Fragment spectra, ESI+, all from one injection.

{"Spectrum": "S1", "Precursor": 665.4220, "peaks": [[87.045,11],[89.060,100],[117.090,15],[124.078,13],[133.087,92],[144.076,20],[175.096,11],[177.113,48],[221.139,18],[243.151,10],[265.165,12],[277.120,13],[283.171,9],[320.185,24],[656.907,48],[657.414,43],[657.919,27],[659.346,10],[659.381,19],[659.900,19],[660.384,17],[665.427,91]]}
Ion formula probably C32H66KO11+. A better scan would help confirm this. RT 3.8 min.

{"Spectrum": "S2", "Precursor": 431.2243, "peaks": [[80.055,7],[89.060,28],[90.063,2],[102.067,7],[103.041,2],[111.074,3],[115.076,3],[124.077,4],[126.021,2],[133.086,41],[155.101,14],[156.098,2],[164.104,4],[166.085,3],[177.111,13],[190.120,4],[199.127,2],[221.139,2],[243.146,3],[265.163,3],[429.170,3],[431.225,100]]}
Ion formula probably C19H36NaO9+. Another ion of the same compound would help confirm this. Estimated probability 0.59. RT 3.8 min.
Peak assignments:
  89.060: C4H9O2+
  115.076: C6H11O2+
  133.086: C6H13O3+
  177.111: C8H17O4+
  265.163: C12H25O6+
  431.225: precursor

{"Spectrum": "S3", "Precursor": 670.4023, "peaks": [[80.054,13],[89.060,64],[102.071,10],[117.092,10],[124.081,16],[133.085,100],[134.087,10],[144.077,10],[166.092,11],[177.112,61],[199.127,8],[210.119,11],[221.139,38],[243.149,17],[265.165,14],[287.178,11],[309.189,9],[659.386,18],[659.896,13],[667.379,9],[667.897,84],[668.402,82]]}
Ion formula probably C31H60NO14+. A better scan would help confirm this. RT 3.8 min.

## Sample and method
Organism or sample type: Homo sapiens
Mass spectrometer: maXis
Study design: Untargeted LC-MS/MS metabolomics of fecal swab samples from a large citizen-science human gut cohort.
Clinical group: unhealthy (not otherwise specified)
Extract: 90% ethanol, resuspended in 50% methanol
Material: feces
Data set: AmericanGut3K dataset
